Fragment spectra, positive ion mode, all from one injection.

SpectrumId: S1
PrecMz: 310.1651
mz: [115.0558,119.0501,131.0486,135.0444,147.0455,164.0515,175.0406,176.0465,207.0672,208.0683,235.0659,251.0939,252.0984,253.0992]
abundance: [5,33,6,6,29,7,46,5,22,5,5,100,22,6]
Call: Tentative composition C16H24NO5+. A better scan would help confirm this. Retention time: 13 s. Energy setting: 20.

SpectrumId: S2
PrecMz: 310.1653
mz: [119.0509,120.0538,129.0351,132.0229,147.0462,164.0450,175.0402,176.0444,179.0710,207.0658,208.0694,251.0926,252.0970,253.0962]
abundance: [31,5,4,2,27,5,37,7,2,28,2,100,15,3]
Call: Tentative composition C16H24NO5+. A better scan would help confirm this. Retention time: 14 s. Energy setting: 20.
Fragment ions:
  251.0926 = C13H15O5+
  207.0658 = C11H11O4+

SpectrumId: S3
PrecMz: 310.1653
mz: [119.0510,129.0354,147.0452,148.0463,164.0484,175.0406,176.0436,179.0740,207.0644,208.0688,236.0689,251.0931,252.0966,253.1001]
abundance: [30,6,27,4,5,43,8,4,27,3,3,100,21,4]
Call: Tentative composition C16H24NO5+. A better scan would help confirm this. Retention time: 14 s. Energy setting: 20.

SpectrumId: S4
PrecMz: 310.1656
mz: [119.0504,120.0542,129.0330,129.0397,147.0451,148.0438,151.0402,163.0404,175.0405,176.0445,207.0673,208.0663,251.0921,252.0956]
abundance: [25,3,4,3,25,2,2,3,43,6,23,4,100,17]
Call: Tentative composition C16H24NO5+. A better scan would help confirm this. Retention time: 14 s. Energy setting: 20.

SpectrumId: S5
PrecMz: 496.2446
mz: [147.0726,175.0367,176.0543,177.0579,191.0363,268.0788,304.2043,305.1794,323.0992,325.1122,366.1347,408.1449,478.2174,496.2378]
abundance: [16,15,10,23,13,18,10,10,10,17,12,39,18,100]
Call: Not annotated. Retention time: 15 s. Energy setting: 20.

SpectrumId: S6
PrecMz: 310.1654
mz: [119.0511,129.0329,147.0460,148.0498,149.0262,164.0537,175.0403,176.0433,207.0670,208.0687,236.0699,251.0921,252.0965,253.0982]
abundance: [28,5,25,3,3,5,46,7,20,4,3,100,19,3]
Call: Tentative composition C16H24NO5+. A better scan would help confirm this. Retention time: 16 s. Energy setting: 20.

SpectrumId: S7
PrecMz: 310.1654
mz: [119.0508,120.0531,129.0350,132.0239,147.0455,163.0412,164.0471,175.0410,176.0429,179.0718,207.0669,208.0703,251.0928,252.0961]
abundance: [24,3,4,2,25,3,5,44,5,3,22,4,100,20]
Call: Tentative composition C16H24NO5+. A better scan would help confirm this. Retention time: 17 s. Energy setting: 20.

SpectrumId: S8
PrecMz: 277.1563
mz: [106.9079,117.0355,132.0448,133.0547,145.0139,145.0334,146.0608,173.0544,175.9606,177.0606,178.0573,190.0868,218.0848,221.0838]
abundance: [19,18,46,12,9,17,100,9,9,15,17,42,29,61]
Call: Losses from the precursor: C3H9N to 218.0848. Retention time: 17 s. Energy setting: 20.

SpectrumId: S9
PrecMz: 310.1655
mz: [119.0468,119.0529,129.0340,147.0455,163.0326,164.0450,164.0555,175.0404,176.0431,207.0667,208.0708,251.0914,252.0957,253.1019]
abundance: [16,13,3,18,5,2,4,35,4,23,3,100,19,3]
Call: Tentative composition C16H24NO5+. A better scan would help confirm this. Retention time: 18 s. Energy setting: 20.

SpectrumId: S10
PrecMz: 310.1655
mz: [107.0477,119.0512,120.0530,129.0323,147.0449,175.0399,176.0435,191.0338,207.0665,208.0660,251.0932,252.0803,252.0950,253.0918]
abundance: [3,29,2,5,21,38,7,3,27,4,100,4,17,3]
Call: Tentative composition C16H24NO5+. A better scan would help confirm this. Retention time: 19 s. Energy setting: 20.

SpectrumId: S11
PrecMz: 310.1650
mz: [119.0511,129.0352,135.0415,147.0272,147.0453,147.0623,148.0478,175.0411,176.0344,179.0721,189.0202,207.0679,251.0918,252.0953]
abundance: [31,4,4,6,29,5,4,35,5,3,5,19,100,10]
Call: Tentative composition C16H24NO5+. A better scan would help confirm this. Retention time: 20 s. Energy setting: 20.

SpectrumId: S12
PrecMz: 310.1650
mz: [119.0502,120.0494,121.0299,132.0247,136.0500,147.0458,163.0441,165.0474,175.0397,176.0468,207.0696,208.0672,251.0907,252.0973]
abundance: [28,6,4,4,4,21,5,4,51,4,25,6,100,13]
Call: Tentative composition C16H24NO5+. A better scan would help confirm this. Retention time: 20 s. Energy setting: 20.

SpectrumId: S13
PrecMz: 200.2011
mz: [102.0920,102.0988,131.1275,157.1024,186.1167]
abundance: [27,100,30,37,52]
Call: Tentative composition C12H26NO+. A better scan would help confirm this. Much of the strong signal is not assigned to this ion. Retention time: 74 s. Energy setting: 20.

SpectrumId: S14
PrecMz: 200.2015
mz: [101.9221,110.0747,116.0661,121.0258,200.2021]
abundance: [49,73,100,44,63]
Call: Tentative composition C12H26NO+. A better scan would help confirm this. Much of the strong signal is not assigned to this ion. Retention time: 75 s. Energy setting: 20.

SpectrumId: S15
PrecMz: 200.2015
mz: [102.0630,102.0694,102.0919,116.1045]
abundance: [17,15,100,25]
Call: C12H26NO+; most likely C12H25NO as [M+H]+. No structure assigned. A better scan would help confirm this. Retention time: 75 s. Energy setting: 20.
Chance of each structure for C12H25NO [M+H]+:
  Dodecanamide, CCCCCCCCCCCC(N)=O 19%
  N,N-Dimethyldecanamide, CCCCCCCCCC(=O)N(C)C 7%
  none of these 74%
Fragment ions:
  102.0919 = C5H12NO+

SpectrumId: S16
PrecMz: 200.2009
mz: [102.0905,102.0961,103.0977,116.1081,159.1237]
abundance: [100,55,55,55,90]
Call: The ion is C12H26NO+. A better scan would help confirm this. Retention time: 76 s. Energy setting: 20.

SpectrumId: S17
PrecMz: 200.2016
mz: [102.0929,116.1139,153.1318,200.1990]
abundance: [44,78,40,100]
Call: The ion is C12H26NO+. A better scan would help confirm this. Retention time: 77 s. Energy setting: 20.

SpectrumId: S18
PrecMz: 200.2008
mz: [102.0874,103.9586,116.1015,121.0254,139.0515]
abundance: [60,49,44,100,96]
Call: Tentative composition C12H26NO+. Much of the strong signal is not assigned to this ion. Retention time: 79 s. Energy setting: 20.

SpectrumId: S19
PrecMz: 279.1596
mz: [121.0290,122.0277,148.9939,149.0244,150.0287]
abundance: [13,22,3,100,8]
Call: The ion is C16H23O4+. A better scan would help confirm this. Retention time: 80 s. Energy setting: 20.

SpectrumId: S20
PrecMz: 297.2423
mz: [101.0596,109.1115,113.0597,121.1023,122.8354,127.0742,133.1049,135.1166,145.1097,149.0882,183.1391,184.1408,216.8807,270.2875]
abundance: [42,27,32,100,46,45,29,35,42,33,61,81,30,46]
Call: Tentative composition C18H33O3+. Much of the strong signal is not assigned to this ion. Retention time: 105 s. Energy setting: 20.

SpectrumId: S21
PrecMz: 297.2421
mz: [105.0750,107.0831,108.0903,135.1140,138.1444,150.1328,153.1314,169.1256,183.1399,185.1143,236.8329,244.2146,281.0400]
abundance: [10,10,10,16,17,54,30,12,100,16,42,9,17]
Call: Tentative composition C18H33O3+. A better scan would help confirm this. Much of the strong signal is not assigned to this ion. Retention time: 105 s. Energy setting: 20.

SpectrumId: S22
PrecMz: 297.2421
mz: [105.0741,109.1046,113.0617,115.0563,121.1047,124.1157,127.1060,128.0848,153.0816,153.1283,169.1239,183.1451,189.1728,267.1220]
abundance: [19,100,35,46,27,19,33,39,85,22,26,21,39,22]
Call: Tentative composition C18H33O3+. A better scan would help confirm this. Much of the strong signal is not assigned to this ion. Retention time: 105 s. Energy setting: 20.

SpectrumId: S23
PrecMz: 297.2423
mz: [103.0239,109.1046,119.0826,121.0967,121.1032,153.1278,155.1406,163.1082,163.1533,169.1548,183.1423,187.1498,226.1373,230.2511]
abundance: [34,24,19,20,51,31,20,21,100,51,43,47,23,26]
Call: Tentative composition C18H33O3+. A better scan would help confirm this. Much of the strong signal is not assigned to this ion. Retention time: 106 s. Energy setting: 20.

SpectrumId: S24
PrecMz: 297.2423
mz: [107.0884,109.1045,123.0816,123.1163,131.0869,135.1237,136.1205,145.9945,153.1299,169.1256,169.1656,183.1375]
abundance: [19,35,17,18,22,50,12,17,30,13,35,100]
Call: Tentative composition C18H33O3+. Much of the strong signal is not assigned to this ion. Retention time: 106 s. Energy setting: 20.

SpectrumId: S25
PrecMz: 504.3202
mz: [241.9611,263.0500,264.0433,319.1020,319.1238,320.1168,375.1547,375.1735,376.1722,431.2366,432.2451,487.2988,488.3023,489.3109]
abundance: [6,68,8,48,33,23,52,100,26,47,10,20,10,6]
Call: Tentative composition C29H47NO4P+. A better scan would help confirm this. Retention time: 110 s. Energy setting: 20.

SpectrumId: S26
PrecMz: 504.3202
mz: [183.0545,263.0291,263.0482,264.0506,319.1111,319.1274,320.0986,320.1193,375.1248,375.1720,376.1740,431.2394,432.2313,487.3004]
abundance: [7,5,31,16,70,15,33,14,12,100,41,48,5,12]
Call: Tentative composition C29H47NO4P+. A better scan would help confirm this. Retention time: 110 s. Energy setting: 20.

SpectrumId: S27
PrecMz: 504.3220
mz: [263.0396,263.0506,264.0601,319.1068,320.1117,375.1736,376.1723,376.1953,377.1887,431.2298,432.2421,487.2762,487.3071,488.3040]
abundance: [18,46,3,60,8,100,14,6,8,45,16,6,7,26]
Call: Tentative composition C29H47NO4P+. A better scan would help confirm this. Retention time: 111 s. Energy setting: 20.

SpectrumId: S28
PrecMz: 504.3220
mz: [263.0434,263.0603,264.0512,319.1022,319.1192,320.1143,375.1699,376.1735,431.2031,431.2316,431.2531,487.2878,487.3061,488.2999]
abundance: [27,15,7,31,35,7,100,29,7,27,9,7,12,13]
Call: Tentative composition C29H47NO4P+. A better scan would help confirm this. Much of the strong signal is not assigned to this ion. Retention time: 111 s. Energy setting: 20.

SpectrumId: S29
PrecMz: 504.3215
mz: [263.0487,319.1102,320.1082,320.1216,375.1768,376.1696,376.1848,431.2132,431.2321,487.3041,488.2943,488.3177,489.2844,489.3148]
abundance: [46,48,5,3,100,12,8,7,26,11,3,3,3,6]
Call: Tentative composition C29H47NO4P+. Retention time: 112 s. Energy setting: 20.

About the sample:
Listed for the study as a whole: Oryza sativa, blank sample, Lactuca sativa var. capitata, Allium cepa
MS platform: Waters Xevo G2 Q-Tof
Sample metadata: organism: Brassica napus; cultivar: Kizakino natane; tissue: seed
Study: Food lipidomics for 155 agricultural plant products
